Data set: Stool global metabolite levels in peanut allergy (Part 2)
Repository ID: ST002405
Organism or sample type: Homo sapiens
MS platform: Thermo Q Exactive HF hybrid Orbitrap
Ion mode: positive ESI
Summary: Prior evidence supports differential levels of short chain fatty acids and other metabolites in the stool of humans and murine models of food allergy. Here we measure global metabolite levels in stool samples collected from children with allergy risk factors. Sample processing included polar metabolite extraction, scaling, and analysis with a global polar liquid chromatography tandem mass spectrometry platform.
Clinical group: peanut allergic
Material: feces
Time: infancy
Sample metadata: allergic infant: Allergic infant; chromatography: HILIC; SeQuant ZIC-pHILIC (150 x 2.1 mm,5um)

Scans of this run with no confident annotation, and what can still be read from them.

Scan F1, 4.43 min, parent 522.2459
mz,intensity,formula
70.0659,34,C4H8N+
89.0604,3,C4H9O2+
91.0548,18,C7H7+
98.0609,2,C5H8NO+
103.0547,4,C8H7+
105.0703,9,C8H9+
115.0547,3,C9H7+
120.0813,7,C8H10N+
130.0656,6,C9H8N+
132.0811,4,C9H10N+
144.0807,3,C10H10N+
213.1236,13,C10H17N2O3+
217.1332,2,C13H17N2O+
228.1013,3,C14H14NO2+
245.1278,3,C14H17N2O2+
246.1133,3,C14H16NO3+
264.1232,9,C14H18NO4+
282.1332,2,C14H20NO5+
295.1441,18,C18H19N2O2+
323.1382,5,C16H21NO6+•
325.1548,14,C19H21N2O3+
343.1654,30,C19H23N2O4+
371.1586,4,
438.2036,14,C24H28N3O5+ (CH8O4 lost)
468.2112,5,
486.2237,26,C25H32N3O7+ (2 H2O lost)
504.2342,15,C25H34N3O8+ (H2O lost)
522.2449,100,precursor
-> C25H36N3O9+; most likely C25H35N3O9 as [M+H]+. No structure assigned. Class: Carboxylic acids and derivatives.
Structure candidates for C25H35N3O9 [M+H]+, most likely first: O=C(CNC(Cc1ccccc1)C(=O)N1CCCC1C(=O)N1CCCC1C(=O)O)C(O)C(O)C(O)CO (in silico), p=0.14; O=C(O)C1CCCN1C(=O)C1CCCN1C(=O)C(Cc1ccccc1)NCC1(O)OC(CO)C(O)C1O (in silico), p=0.04; other, p=0.82

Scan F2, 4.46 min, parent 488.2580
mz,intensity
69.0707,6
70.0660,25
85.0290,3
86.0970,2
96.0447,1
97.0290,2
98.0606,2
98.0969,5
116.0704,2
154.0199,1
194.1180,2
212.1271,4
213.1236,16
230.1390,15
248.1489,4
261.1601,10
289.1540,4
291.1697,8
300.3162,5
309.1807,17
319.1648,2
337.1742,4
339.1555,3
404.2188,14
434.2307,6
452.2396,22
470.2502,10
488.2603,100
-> Mass differences fit H2O to 470.2502, 2 H2O to 452.2396. Small ions: 116.0704 C5H10NO2+, 98.0969 C6H12N+, 98.0606 C5H8NO+, 97.0290 C5H5O2+, 86.0970 C5H12N+, 85.0290 C4H5O2+, 70.0660 C4H8N+, 69.0707 C5H9+. Possible markers: 70.0660 (proline immonium). Formula candidates: C22H38N3O9+ 0.18; C26H38N3O4S+ 0.16. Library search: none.

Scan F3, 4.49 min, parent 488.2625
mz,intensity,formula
69.0707,6,C5H9+
70.0659,29,C4H8N+
77.9474,1,
81.0344,1,C5H5O+
85.0291,3,C4H5O2+
86.0971,4,C5H12N+
96.0449,1,C5H6NO+
97.0286,1,C5H5O2+
98.0604,2,C5H8NO+
98.0970,4,C6H12N+
116.0703,2,C5H10NO2+
194.1180,3,C11H16NO2+
212.1285,4,C11H18NO3+
213.1238,18,C10H17N2O3+
230.1388,17,C11H20NO4+
248.1490,4,C11H22NO5+
261.1594,10,C15H21N2O2+
289.1543,4,
291.1696,9,C16H23N2O3+
309.1804,16,C16H25N2O4+
319.1678,1,
337.1744,4,
339.1554,3,C16H23N2O6+
404.2188,15,C21H30N3O5+ (CH8O4 lost)
434.2294,8,C22H32N3O6+ (3 H2O lost)
452.2387,21,C22H34N3O7+ (2 H2O lost)
470.2503,12,C22H36N3O8+ (H2O lost)
488.2602,100,precursor
-> Tentative composition C22H38N3O9+.
Structure candidates for C22H37N3O9 [M+H]+, most likely first: CCC(C)C(NCC(=O)C(O)C(O)C(O)CO)C(=O)N1CCCC1C(=O)N1CCCC1C(=O)O (in silico), p=0.11; other, p=0.89

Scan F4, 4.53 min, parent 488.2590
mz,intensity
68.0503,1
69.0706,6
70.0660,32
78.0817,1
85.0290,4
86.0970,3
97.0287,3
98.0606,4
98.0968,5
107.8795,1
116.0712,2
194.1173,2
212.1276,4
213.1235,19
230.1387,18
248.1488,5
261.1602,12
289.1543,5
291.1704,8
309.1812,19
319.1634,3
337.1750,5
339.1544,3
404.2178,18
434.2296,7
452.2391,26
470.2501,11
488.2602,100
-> Mass differences fit H2O to 470.2501, 2 H2O to 452.2391, 3 H2O to 434.2296. Small ions: 116.0712 C5H10NO2+, 98.0968 C6H12N+, 98.0606 C5H8NO+, 86.0970 C5H12N+, 85.0290 C4H5O2+, 70.0660 C4H8N+, 69.0706 C5H9+. Possible markers: 70.0660 (proline immonium). Formula candidates: C22H38N3O9+ 0.33; C26H38N3O4S+ 0.10. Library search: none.

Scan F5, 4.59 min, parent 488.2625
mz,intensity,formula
69.0342,3,C4H5O+
69.0706,7,C5H9+
70.0659,30,C4H8N+
85.0291,3,C4H5O2+
86.0969,4,C5H12N+
97.0288,3,C5H5O2+
98.0605,2,C5H8NO+
98.0967,3,C6H12N+
126.0550,1,C6H8NO2+
194.1170,4,C11H16NO2+
211.1452,2,C11H19N2O2+
212.1279,5,C11H18NO3+
213.1235,20,C10H17N2O3+
230.1387,18,C11H20NO4+
248.1492,5,C11H22NO5+
261.1599,13,C15H21N2O2+
289.1548,6,
291.1696,11,C16H23N2O3+
300.3189,2,
309.1810,19,C16H25N2O4+
319.1661,3,
337.1745,5,C17H25N2O5+
339.1551,4,C16H23N2O6+
404.2172,18,C21H30N3O5+ (CH8O4 lost)
434.2284,7,C22H32N3O6+ (3 H2O lost)
452.2393,25,C22H34N3O7+ (2 H2O lost)
470.2505,15,C22H36N3O8+ (H2O lost)
488.2602,100,precursor
-> Tentative composition C22H38N3O9+.
Structure candidates for C22H37N3O9 [M+H]+, most likely first: CCC(C)C(NCC(=O)C(O)C(O)C(O)CO)C(=O)N1CCCC1C(=O)N1CCCC1C(=O)O (in silico), p=0.11; other, p=0.89

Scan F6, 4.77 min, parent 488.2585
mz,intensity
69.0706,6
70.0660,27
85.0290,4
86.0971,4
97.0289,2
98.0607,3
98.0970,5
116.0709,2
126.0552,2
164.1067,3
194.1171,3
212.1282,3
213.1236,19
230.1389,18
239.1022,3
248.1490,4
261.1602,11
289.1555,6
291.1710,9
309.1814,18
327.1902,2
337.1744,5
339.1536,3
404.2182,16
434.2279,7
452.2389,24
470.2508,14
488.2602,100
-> Mass differences fit H2O to 470.2508, 2 H2O to 452.2389, 3 H2O to 434.2279. Formula candidates: C26H38N3O4S+ 0.51; C22H38N3O9+ 0.17. If right, neutral C26H37N3O4S, [M+H]+. Assuming C26H38N3O4S+: main product ions: 470.2508 C26H36N3O3S+, 452.2389 C26H34N3O2S+, 434.2279 C26H32N3OS+, 404.2182 C25H30N3S+, 339.1536 C20H23N2OS+, 337.1744 C21H25N2S+, 327.1902 C20H27N2S+, 309.1814 C16H25N2O4+, 291.1710 C16H23N2O3+, 289.1555 C16H21N2O3+, 261.1602 C15H21N2O2+, 248.1490 C15H22NS+, 239.1022 C11H15N2O4+, 230.1389 C11H20NO4+, 213.1236 C10H17N2O3+, 212.1282 C11H18NO3+, 194.1171 C11H16NO2+, 164.1067 C10H14NO+, 126.0552 C6H8NO2+, 116.0709 C5H10NO2+, 98.0970 C6H12N+, 98.0607 C5H8NO+, 97.0289 C5H5O2+, 86.0971 C5H12N+, 85.0290 C4H5O2+, 70.0660 C4H8N+, 69.0706 C5H9+. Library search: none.

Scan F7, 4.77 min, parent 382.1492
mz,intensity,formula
55.0551,1,
65.0395,2,
68.0503,1,
80.0502,3,C5H6N+
81.0343,3,C5H5O+
83.0499,2,C5H7O+
91.0547,2,
94.0420,1,
94.0657,1,
95.0496,2,C6H7O+
106.0659,1,
108.0449,2,C6H6NO+
109.0524,2,
111.0447,1,
118.0657,1,
122.0605,2,C7H8NO+
124.0758,1,
127.0392,1,
146.0604,1,
160.0760,2,C10H10NO+
178.0863,2,
205.0501,1,
238.1076,42,C12H16NO4+
284.1132,8,C13H18NO6+ (C5H6O2 lost)
336.1436,4,C17H22NO6+ (CH2O2 lost)
364.1391,20,C18H22NO7+ (H2O lost)
382.1500,100,precursor
-> C18H24NO8+; most likely C18H23NO8 as [M+H]+. No structure assigned.

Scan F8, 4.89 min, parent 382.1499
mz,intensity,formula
55.0552,1,
65.0394,1,
68.0503,1,
79.0551,1,
80.0502,3,C5H6N+
81.0341,3,C5H5O+
82.0657,1,
83.0496,2,C5H7O+
91.0548,1,
94.0419,1,
94.0657,1,
95.0498,1,
106.0657,1,
108.0449,1,
109.0527,2,
111.0444,1,
118.0654,1,
122.0601,2,C7H8NO+
124.0759,1,
160.0758,2,C10H10NO+
178.0864,1,
205.0499,1,
238.1074,41,C12H16NO4+
284.1129,8,C13H18NO6+ (C5H6O2 lost)
336.1439,3,C17H22NO6+ (CH2O2 lost)
346.1314,1,
364.1391,19,C18H22NO7+ (H2O lost)
382.1496,100,precursor
-> C18H24NO8+; most likely C18H23NO8 as [M+H]+. No structure assigned.

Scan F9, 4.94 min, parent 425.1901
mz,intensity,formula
69.0343,3,
70.0659,14,C4H8N+
91.0549,22,C7H7+
103.0549,7,C8H7+
105.0702,11,C8H9+
114.0554,3,
115.0547,3,C9H7+
116.0709,12,C5H10NO2+
117.0582,3,
117.0703,3,
120.0810,16,C8H10N+
128.0623,4,
129.0700,3,C10H9+
130.0652,6,C9H8N+
132.0812,5,C9H10N+
144.0808,5,C10H10N+
198.0914,4,C13H12NO+
213.1236,2,
228.1019,3,
244.0972,3,
246.1117,3,
263.1389,15,C14H19N2O3+
264.1234,17,C14H18NO4+
341.1496,62,C19H21N2O4+ (CH8O4 lost)
371.1607,5,C20H23N2O5+ (3 H2O lost)
389.1708,72,C20H25N2O6+ (2 H2O lost)
407.1815,38,C20H27N2O7+ (H2O lost)
425.1922,100,precursor
-> C20H29N2O8+; most likely C20H28N2O8 as [M+H]+. No structure assigned. Class: Carboxylic acids and derivatives.
Structure candidates for C20H28N2O8 [M+H]+, most likely first: O=C(CNC(Cc1ccccc1)C(=O)N1CCCC1C(=O)O)C(O)C(O)C(O)CO (in silico), p=0.15; O=C(O)C1CCCN1C(=O)C(Cc1ccccc1)NCC1(O)OC(CO)C(O)C1O (in silico), p=0.06; other, p=0.79

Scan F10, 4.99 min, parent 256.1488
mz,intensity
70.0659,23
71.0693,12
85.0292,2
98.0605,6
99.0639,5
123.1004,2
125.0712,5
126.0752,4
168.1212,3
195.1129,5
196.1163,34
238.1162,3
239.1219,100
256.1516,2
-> The ion is C11H19N4O3+. The selected precursor is its M+1 isotope peak. The spectrum may be mixed.

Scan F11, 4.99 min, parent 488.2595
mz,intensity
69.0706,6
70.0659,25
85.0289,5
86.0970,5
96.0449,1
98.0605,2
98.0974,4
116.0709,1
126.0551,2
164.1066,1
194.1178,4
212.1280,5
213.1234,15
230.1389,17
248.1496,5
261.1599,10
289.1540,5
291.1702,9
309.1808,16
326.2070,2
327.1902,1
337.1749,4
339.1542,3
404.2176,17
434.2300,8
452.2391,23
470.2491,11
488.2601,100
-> Mass differences fit H2O to 470.2491, 2 H2O to 452.2391, 3 H2O to 434.2300. Small ions: 116.0709 C5H10NO2+, 98.0974 C6H12N+, 86.0970 C5H12N+, 85.0289 C4H5O2+, 70.0659 C4H8N+, 69.0706 C5H9+. Possible markers: 86.0970 (leucine or isoleucine immonium), 70.0659 (proline immonium). Formula candidates: C22H38N3O9+ 0.49. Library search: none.

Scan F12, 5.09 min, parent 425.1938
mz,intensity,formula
70.0659,15,C4H8N+
85.0289,2,
91.0549,24,C7H7+
103.0550,8,C8H7+
105.0704,14,C8H9+
114.0552,2,
115.0549,6,C9H7+
116.0710,16,C5H10NO2+
117.0582,4,
117.0705,2,
120.0812,18,C8H10N+
128.0624,2,
129.0708,2,
130.0653,7,C9H8N+
132.0811,6,C9H10N+
144.0811,4,C10H10N+
198.0918,6,C13H12NO+
246.1119,2,
247.1185,2,
263.1396,17,C14H19N2O3+
264.1237,19,C14H18NO4+
300.3151,5,
341.1496,64,C19H21N2O4+ (CH8O4 lost)
371.1613,5,C20H23N2O5+ (3 H2O lost)
389.1711,75,C20H25N2O6+ (2 H2O lost)
407.1817,44,C20H27N2O7+ (H2O lost)
425.1925,100,precursor
-> C20H29N2O8+; most likely C20H28N2O8 as [M+H]+. No structure assigned. Class: Carboxylic acids and derivatives.
Structure candidates for C20H28N2O8 [M+H]+, most likely first: O=C(CNC(Cc1ccccc1)C(=O)N1CCCC1C(=O)O)C(O)C(O)C(O)CO (in silico), p=0.15; O=C(O)C1CCCN1C(=O)C(Cc1ccccc1)NCC1(O)OC(CO)C(O)C1O (in silico), p=0.06; other, p=0.79

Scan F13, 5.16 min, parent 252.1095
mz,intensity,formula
112.0401,5,C5H6NO2+
117.0552,6,C5H9O3+
119.0357,4,
136.0620,100,C5H6N5+
140.0343,5,C6H6NO3+
216.0662,5,
252.1115,12,precursor
-> [M+H]+ of C10H13N5O3; best candidate, uncertain: Deoxyadenosine, Nc1ncnc2c1ncn2C1CC(O)C(CO)O1.
Structure candidates for C10H13N5O3 [M+H]+, most likely first: Deoxyadenosine, Nc1ncnc2c1ncn2C1CC(O)C(CO)O1, p=0.55; 5'-deoxyadenosine, CC1OC(n2cnc3c(N)ncnc32)C(O)C1O, p=0.05; other, p=0.40

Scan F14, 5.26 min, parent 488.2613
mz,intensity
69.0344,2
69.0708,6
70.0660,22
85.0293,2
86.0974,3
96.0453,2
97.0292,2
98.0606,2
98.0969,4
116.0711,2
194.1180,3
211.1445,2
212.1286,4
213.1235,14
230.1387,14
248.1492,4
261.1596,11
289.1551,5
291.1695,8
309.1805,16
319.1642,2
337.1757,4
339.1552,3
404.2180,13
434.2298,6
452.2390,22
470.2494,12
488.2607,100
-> Mass differences fit H2O to 470.2494, 2 H2O to 452.2390, 3 H2O to 434.2298. Small ions: 116.0711 C5H10NO2+, 98.0969 C6H12N+, 98.0606 C5H8NO+, 97.0292 C5H5O2+, 96.0453 C5H6NO+, 86.0974 C5H12N+, 85.0293 C4H5O2+, 70.0660 C4H8N+, 69.0708 C5H9+, 69.0344 C4H5O+. Possible markers: 70.0660 (proline immonium). Formula candidates: C22H38N3O9+ 0.37. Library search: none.

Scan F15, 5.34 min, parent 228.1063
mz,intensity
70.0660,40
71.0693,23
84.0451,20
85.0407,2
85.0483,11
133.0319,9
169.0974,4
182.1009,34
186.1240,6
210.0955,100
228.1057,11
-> Mass differences fit H2O to 210.0955, CH2O2 to 182.1009. Small ions: 84.0451 C4H6NO+, 70.0660 C4H8N+. Possible markers: 84.0451 (glutamate or glutamine fragment), 70.0660 (proline immonium). Formula candidates: C11H18NO2S+ 0.47. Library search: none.

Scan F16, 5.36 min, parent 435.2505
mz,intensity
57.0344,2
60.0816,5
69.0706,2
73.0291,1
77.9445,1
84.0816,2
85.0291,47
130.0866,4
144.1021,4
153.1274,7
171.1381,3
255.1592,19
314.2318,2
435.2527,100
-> Small ions: 85.0291 C4H5O2+, 84.0816 C5H10N+, 69.0706 C5H9+, 60.0816 C3H10N+. Possible markers: 85.0291 (the acylcarnitine marker). Formula candidates: C23H35N2O6+ 0.13. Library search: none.

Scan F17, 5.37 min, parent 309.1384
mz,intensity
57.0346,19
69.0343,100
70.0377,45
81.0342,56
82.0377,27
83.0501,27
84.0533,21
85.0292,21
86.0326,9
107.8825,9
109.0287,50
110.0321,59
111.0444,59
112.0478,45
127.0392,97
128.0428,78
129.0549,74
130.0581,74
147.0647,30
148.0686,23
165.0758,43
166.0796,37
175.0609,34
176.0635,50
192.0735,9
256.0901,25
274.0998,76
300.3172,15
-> Small ions: 85.0292 C4H5O2+, 83.0501 C5H7O+, 81.0342 C5H5O+, 69.0343 C4H5O+, 57.0346 C3H5O+. No formula scored well. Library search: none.

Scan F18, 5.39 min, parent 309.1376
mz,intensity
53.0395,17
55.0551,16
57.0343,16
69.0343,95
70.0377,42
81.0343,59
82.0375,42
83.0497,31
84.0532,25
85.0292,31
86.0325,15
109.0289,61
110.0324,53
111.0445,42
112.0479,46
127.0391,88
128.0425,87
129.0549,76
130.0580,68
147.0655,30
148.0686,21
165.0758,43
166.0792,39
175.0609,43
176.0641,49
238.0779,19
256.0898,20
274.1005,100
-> C12H22NO8+; most likely C12H18O8 as [M+NH4]+. No structure assigned. The selected precursor is its M+1 isotope peak.

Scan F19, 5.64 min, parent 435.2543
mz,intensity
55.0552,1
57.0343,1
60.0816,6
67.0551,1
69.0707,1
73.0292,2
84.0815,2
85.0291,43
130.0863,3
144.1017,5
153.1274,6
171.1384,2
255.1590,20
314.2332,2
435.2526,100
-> Small ions: 85.0291 C4H5O2+, 60.0816 C3H10N+. Possible markers: 85.0291 (the acylcarnitine marker). Formula candidates: C20H39N2O6S+ 0.09. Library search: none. The spectrum may be mixed.
